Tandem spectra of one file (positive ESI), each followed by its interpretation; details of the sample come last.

dict(Spectrum="S1", Precursor=552.4985, ChargeState="1+", mass_to_charge=[57.0705, 60.0451, 67.0550, 69.0706, 74.0971, 81.0705, 83.0861, 89.0603, 95.0860, 97.1016, 250.2530, 262.2528, 263.2563, 276.2688], relInt=[3755, 2571, 2197, 3459, 9999, 2998, 2047, 1903, 2676, 2013, 9208, 8344, 2014, 3698], label=["C4H9+", "C2H6NO+", "C5H7+", "C5H9+", "C4H12N+", "C6H9+", "C6H11+", "", "C7H11+", "C7H13+", "C17H32N+", "C18H32N+", "", "C19H34N+"])
Interpretation: C34H66NO4+; most likely C34H65NO4 as [M+H]+. No structure assigned. Observed at 11.9 min.

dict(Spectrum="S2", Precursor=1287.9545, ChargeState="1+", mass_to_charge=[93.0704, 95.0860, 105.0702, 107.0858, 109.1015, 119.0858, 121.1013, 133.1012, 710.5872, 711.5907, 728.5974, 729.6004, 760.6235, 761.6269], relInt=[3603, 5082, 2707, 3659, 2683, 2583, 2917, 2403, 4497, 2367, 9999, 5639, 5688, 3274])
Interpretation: By mass alone: 119.0858 C9H11+, 109.1015 C8H13+, 107.0858 C8H11+, 105.0702 C8H9+, 95.0860 C7H11+, 93.0704 C7H9+. No formula scored well. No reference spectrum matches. Observed at 11.9 min.

dict(Spectrum="S3", Precursor=574.4804, ChargeState="1+", mass_to_charge=[57.0706, 59.0498, 71.0862, 74.0969, 81.0703, 85.1016, 89.0602, 95.0860, 109.1014, 133.0861, 191.1795, 195.1224, 217.1855, 574.4796], relInt=[1699, 1230, 1444, 1022, 508, 933, 1360, 469, 381, 812, 595, 539, 1114, 9999], label=["C4H9+", "C3H7O+", "C5H11+", "C4H12N+", "C6H9+", "C6H13+", "", "C7H11+", "C8H13+", "", "C14H23+", "", "", "C34H65NNaO4+ (precursor)"])
Interpretation: C34H65NNaO4+; most likely C34H65NO4 as [M+Na]+. No structure assigned. This ion alone may not settle the call. Observed at 11.9 min.

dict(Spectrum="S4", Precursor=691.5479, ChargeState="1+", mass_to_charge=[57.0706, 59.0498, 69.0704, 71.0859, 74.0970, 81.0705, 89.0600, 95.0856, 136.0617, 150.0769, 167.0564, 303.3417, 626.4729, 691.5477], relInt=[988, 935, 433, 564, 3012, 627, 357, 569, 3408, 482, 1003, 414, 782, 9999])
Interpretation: By mass alone: 167.0564 C6H7N4O2+, 136.0617 C5H6N5+, 95.0856 C7H11+, 89.0600 C4H9O2+, 71.0859 C5H11+, 69.0704 C5H9+. No formula scored well. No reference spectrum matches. Observed at 12.0 min.

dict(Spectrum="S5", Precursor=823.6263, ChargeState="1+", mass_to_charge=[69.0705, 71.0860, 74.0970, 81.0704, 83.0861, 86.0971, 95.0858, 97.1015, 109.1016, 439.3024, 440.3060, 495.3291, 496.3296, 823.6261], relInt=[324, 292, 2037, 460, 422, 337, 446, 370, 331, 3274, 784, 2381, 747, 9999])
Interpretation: By mass alone: 109.1016 C8H13+, 97.1015 C7H13+, 95.0858 C7H11+, 83.0861 C6H11+, 81.0704 C6H9+, 74.0970 C4H12N+, 71.0860 C5H11+. No formula scored well. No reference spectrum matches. Observed at 12.0 min.

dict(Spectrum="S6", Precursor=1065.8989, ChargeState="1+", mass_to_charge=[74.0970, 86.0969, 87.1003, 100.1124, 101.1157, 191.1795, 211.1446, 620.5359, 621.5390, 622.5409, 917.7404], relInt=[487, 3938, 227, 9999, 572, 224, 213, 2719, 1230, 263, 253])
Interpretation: By mass alone: 100.1124 C6H14N+, 86.0969 C5H12N+. No formula scored well. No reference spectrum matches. Observed at 11.8 min.

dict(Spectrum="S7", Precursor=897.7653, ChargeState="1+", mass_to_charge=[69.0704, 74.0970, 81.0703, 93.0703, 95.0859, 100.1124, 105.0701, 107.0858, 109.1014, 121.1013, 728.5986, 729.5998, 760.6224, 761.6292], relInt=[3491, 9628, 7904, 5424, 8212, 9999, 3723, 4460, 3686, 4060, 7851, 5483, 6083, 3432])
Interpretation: By mass alone: 109.1014 C8H13+, 107.0858 C8H11+, 105.0701 C8H9+, 100.1124 C6H14N+, 95.0859 C7H11+, 93.0703 C7H9+, 81.0703 C6H9+, 69.0704 C5H9+. No formula scored well. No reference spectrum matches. Observed at 11.8 min.

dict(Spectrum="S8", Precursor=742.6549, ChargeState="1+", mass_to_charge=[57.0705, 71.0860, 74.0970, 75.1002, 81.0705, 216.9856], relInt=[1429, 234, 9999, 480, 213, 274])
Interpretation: Formula candidates: C44H88NO7+ (56% of fragment height). If right, neutral C44H87NO7, [M+H]+. If C44H88NO7+: fragments: 74.0970 C4H12N+, 57.0705 C4H9+. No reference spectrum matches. Observed at 12.0 min.

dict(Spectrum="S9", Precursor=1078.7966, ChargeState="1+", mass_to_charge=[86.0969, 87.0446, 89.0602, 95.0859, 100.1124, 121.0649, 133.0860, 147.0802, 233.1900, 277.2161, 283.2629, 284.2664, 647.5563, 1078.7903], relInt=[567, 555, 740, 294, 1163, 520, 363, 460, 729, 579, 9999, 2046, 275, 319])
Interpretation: By mass alone: 121.0649 C8H9O+, 100.1124 C6H14N+, 89.0602 C4H9O2+, 87.0446 C4H7O2+, 86.0969 C5H12N+. No formula scored well. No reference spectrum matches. Observed at 11.9 min.

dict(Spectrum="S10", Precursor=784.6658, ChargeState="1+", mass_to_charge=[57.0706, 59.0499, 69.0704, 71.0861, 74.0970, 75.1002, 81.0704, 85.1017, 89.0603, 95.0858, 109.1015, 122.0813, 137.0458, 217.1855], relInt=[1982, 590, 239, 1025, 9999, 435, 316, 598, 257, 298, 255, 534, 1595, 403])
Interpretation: By mass alone: 137.0458 C5H5N4O+, 122.0813 C4H12NO3+, 85.1017 C6H13+. No formula scored well. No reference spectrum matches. Observed at 12.0 min.

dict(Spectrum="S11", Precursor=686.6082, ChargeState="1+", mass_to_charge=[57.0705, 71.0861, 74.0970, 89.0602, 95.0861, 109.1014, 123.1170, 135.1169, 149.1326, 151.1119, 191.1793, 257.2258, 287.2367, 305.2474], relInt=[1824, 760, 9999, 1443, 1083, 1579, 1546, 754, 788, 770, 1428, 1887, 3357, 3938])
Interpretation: By mass alone: 151.1119 C10H15O+, 149.1326 C11H17+, 109.1014 C8H13+, 95.0861 C7H11+, 89.0602 C4H9O2+. No formula scored well. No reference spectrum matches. Observed at 11.9 min.

dict(Spectrum="S12", Precursor=680.4801, ChargeState="1+", mass_to_charge=[57.0706, 59.0498, 71.0861, 74.0970, 75.1003, 83.0861, 85.1017, 89.0602, 97.1016, 99.1172, 117.0912, 383.1408, 439.2033, 495.2660], relInt=[4172, 1251, 3049, 9999, 476, 234, 2116, 361, 251, 301, 324, 254, 306, 472], label=["C4H9+", "C3H7O+", "C5H11+", "", "", "", "C6H13+", "", "", "", "", "", "", "C30H40O4P+ loss of C12H27N"])
Interpretation: Ion formula probably C42H67NO4P+. The call may need more than this one scan. Observed at 11.8 min.

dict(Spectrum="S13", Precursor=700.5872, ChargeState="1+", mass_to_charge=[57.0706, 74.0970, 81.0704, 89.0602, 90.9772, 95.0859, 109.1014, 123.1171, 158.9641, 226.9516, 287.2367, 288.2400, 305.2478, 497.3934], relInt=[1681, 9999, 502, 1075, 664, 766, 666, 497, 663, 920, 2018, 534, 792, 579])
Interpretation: By mass alone: 109.1014 C8H13+, 95.0859 C7H11+, 89.0602 C4H9O2+, 81.0704 C6H9+. No formula scored well. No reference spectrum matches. Observed at 12.0 min.

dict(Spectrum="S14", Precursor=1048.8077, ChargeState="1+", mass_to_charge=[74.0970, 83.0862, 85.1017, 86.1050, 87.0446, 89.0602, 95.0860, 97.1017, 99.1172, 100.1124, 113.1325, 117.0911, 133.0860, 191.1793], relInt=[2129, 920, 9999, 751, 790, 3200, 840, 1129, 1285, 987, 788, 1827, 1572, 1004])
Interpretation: By mass alone: 117.0911 C6H13O2+, 113.1325 C8H17+, 100.1124 C6H14N+, 99.1172 C7H15+, 97.1017 C7H13+, 95.0860 C7H11+, 89.0602 C4H9O2+, 87.0446 C4H7O2+, 85.1017 C6H13+, 74.0970 C4H12N+. No formula scored well. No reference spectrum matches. Observed at 12.0 min.

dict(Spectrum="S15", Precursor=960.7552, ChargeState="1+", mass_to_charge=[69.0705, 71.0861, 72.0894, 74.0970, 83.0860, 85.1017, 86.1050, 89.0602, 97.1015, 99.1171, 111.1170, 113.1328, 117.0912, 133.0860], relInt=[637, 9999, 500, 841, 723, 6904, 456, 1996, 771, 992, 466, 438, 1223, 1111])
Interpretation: By mass alone: 117.0912 C6H13O2+, 99.1171 C7H15+, 97.1015 C7H13+, 89.0602 C4H9O2+, 85.1017 C6H13+, 83.0860 C6H11+. No formula scored well. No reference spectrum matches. Observed at 12.0 min.

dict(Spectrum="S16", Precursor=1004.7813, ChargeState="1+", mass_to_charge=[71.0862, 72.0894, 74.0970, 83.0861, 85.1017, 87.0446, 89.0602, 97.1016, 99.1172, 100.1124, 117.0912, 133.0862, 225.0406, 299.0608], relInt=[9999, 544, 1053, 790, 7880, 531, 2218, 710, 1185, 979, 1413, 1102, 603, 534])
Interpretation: By mass alone: 117.0912 C6H13O2+, 100.1124 C6H14N+, 99.1172 C7H15+, 97.1016 C7H13+, 89.0602 C4H9O2+, 87.0446 C4H7O2+, 85.1017 C6H13+, 83.0861 C6H11+. No formula scored well. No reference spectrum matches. Observed at 12.0 min.

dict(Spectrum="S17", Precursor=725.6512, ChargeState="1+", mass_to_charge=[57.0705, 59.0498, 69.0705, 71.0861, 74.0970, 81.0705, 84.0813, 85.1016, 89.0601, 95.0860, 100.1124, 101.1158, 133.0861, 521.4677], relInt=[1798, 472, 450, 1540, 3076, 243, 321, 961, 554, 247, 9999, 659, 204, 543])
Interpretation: By mass alone: 100.1124 C6H14N+, 89.0601 C4H9O2+, 85.1016 C6H13+, 74.0970 C4H12N+. No formula scored well. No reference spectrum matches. Observed at 11.9 min.

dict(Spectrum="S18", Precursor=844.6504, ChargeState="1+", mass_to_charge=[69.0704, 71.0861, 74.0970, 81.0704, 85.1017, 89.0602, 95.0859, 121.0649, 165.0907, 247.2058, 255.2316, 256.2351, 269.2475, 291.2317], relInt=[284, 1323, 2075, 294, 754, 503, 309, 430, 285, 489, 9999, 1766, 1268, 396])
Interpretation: By mass alone: 89.0602 C4H9O2+, 85.1017 C6H13+. No formula scored well. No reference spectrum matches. Observed at 11.8 min.

dict(Spectrum="S19", Precursor=408.4199, ChargeState="1+", mass_to_charge=[55.0549, 57.0706, 69.0705, 74.0970, 81.0705, 83.0860, 89.0601, 95.0859, 97.1016, 100.1124, 109.1016, 111.1171, 132.1384, 408.4211], relInt=[2973, 2014, 8666, 2605, 2829, 4326, 1925, 2915, 2978, 6161, 1511, 2142, 9999, 2240], label=["C4H7+", "C4H9+", "C5H9+", "C4H12N+", "C6H9+", "C6H11+", "", "C7H11+", "C7H13+", "C6H14N+", "C8H13+", "C8H15+", "C7H18NO+", "C27H54NO+ (precursor)"])
Interpretation: Ion formula probably C27H54NO+. Observed at 11.8 min.

dict(Spectrum="S20", Precursor=648.5172, ChargeState="1+", mass_to_charge=[57.0705, 71.0862, 74.0970, 81.0705, 89.0602, 95.0858, 109.1017, 115.0866, 217.1176, 309.2768, 630.5067, 631.5103, 632.5157, 648.5197], relInt=[2005, 610, 6118, 856, 792, 674, 599, 1090, 1622, 649, 9999, 4870, 959, 6777], label=["C4H9+", "C5H11+", "C4H12N+", "C6H9+", "", "C7H11+", "C8H13+", "", "", "C18H38NaO2+", "C37H69NNaO5+ loss of H2O", "", "", "C37H71NNaO6+ (precursor)"])
Interpretation: Ion formula probably C37H71NNaO6+. Observed at 11.8 min.

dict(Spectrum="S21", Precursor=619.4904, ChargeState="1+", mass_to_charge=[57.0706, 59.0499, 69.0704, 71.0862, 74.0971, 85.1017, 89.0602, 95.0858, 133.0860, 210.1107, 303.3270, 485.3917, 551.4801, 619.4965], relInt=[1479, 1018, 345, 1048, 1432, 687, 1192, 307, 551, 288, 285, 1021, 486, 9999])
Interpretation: By mass alone: 95.0858 C7H11+, 89.0602 C4H9O2+, 85.1017 C6H13+, 69.0704 C5H9+. No formula scored well. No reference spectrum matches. Observed at 12.0 min.

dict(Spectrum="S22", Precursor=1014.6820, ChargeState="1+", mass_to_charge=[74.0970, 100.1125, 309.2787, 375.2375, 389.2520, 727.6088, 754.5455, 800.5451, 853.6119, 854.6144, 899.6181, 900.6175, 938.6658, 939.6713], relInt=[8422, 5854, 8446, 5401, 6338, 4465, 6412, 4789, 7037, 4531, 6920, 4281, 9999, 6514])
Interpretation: By mass alone: 100.1125 C6H14N+. No formula scored well. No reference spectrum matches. Observed at 11.9 min.

dict(Spectrum="S23", Precursor=538.5194, ChargeState="1+", mass_to_charge=[57.0705, 60.0451, 69.0706, 71.0860, 74.0970, 75.1003, 81.0705, 83.0861, 89.0601, 95.0860, 109.1015, 133.0858, 522.4877], relInt=[1296, 341, 267, 254, 9999, 465, 320, 267, 1535, 370, 246, 731, 463], label=["C4H9+", "", "", "", "C4H12N+", "", "", "", "", "", "", "", "C33H64NO3+ loss of CH4"])
Interpretation: Ion formula probably C34H68NO3+. Observed at 11.8 min.

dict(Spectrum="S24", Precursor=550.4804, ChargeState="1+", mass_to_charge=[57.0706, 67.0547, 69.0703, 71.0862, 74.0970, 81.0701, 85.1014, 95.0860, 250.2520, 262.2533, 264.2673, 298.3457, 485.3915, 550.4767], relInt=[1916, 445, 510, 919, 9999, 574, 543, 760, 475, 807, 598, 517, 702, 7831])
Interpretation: By mass alone: 95.0860 C7H11+, 85.1014 C6H13+, 81.0701 C6H9+, 69.0703 C5H9+. No formula scored well. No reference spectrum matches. Observed at 12.0 min.

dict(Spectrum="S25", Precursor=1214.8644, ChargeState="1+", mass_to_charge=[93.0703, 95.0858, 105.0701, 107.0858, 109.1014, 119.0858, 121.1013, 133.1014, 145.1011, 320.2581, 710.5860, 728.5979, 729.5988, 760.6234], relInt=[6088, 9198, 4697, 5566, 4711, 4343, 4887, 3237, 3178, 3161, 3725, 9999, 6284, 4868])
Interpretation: By mass alone: 119.0858 C9H11+, 109.1014 C8H13+, 107.0858 C8H11+, 105.0701 C8H9+, 95.0858 C7H11+, 93.0703 C7H9+. No formula scored well. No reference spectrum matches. Observed at 11.9 min.

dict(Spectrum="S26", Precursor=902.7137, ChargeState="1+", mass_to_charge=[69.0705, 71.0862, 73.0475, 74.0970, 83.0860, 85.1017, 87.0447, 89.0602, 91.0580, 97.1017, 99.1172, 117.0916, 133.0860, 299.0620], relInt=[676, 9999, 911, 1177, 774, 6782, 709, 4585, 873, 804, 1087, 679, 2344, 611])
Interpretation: By mass alone: 117.0916 C6H13O2+, 99.1172 C7H15+, 97.1017 C7H13+, 89.0602 C4H9O2+, 85.1017 C6H13+, 83.0860 C6H11+, 74.0970 C4H12N+. No formula scored well. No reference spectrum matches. Observed at 11.8 min.

dict(Spectrum="S27", Precursor=534.4880, ChargeState="1+", mass_to_charge=[56.0502, 57.0706, 60.0451, 67.0549, 69.0705, 79.0548, 81.0704, 83.0861, 95.0859, 96.0813, 250.2528, 262.2527, 263.2567, 276.2683], relInt=[3059, 2563, 2280, 2373, 4567, 2695, 3078, 2517, 2868, 2641, 6791, 9999, 2198, 5712], label=["C3H6N+", "C4H9+", "C2H6NO+", "C5H7+", "C5H9+", "C6H7+", "C6H9+", "C6H11+", "C7H11+", "C6H10N+", "C17H32N+", "C18H32N+", "", "C19H34N+"])
Interpretation: Ion formula probably C34H64NO3+. Observed at 11.9 min.

dict(Spectrum="S28", Precursor=511.5196, ChargeState="1+", mass_to_charge=[57.0706, 71.0863, 74.0970, 75.1003, 81.0703, 83.0860, 89.0602, 95.0860, 97.1015, 109.1016, 133.0862, 177.1122], relInt=[1285, 211, 9999, 368, 332, 343, 2739, 364, 206, 262, 1222, 349], label=["C4H9+", "", "C4H12N+", "", "", "", "", "", "", "", "", ""])
Interpretation: Ion formula probably C32H67N2O2+. Observed at 11.8 min.

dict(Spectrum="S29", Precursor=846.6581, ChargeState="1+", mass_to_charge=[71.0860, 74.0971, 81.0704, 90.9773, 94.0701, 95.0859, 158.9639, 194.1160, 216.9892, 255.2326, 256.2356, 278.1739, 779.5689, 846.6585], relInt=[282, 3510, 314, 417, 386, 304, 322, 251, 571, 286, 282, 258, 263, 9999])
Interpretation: By mass alone: 95.0859 C7H11+, 81.0704 C6H9+, 71.0860 C5H11+. No formula scored well. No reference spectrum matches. Observed at 11.9 min.

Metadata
Source given for the study: environmental samples
Acquired on: Q Exactive HF
Preparation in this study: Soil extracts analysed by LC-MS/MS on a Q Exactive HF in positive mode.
Method: positive mode LC-MS/MS, Q Exactive HF
Setting: forest
Material: forest soil
Project: Tuebingen Forest Soil Meta-Metabolome
Accession: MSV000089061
